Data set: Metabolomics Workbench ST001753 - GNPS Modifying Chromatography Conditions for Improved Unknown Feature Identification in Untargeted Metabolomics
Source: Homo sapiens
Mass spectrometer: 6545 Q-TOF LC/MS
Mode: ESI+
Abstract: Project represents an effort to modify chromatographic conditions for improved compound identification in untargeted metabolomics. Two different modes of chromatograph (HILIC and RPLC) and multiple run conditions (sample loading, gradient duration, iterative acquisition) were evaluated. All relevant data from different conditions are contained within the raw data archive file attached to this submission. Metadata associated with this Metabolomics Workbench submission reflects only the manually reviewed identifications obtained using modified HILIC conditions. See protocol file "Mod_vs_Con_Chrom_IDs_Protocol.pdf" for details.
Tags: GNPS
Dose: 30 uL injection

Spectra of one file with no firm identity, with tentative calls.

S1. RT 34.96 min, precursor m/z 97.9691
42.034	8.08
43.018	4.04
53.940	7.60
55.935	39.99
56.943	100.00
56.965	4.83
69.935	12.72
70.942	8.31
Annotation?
Likely inorganic or metal-containing ion.

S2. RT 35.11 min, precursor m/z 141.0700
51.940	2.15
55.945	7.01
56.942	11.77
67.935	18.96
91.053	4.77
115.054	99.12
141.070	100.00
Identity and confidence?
Best ion formula, uncertain: C11H9+.
Chance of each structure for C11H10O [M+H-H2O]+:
- 0.36 1-naphthalenemethanol, OCc1cccc2ccccc12
- 0.09 2-naphthalenemethanol, OCc1ccc2ccccc2c1
- 0.55 something else

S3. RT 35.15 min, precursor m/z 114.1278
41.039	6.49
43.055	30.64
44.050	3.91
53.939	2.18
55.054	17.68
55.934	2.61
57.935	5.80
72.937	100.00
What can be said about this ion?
Ion formula C7H16N+; adduct and structure open. Some main peaks are unassigned, so the spectrum may be mixed.

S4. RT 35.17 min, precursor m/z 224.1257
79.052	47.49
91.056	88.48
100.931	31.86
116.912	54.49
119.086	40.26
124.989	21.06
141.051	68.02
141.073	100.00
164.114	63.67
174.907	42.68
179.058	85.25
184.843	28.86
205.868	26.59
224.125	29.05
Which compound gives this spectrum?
Not annotated.

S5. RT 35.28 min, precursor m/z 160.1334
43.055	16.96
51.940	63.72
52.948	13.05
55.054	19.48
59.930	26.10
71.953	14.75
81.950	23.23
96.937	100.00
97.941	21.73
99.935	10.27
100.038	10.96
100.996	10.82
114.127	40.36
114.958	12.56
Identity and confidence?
Best ion formula, uncertain: C8H18NO2+. Some main peaks are unassigned, so the spectrum may be mixed.

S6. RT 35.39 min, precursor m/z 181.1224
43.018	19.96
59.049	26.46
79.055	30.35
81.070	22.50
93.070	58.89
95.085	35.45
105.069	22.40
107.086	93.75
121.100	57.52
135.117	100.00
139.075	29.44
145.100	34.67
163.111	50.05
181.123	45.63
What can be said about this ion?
Likely Dihydroactinidiolide, CC1(C)CCCC2(C)OC(=O)C=C12 (C11H16O2, [M+H]+). Class: Benzofurans.
Chance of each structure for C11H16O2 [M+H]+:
- 0.80 Dihydroactinidiolide, CC1(C)CCCC2(C)OC(=O)C=C12
- 0.20 something else

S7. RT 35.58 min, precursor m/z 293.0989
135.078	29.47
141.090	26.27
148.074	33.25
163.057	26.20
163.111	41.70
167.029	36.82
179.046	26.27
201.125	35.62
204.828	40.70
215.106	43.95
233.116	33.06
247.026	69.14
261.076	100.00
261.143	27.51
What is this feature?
Fragments with one fitting formula: 163.111 C11H15O+.

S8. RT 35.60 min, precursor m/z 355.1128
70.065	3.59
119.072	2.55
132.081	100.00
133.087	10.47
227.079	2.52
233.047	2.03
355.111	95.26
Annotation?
Formula candidates: C19H19N2O3S+ (score 0.15, explains 56%). Fragments with one fitting formula: 132.081 C9H10N+.
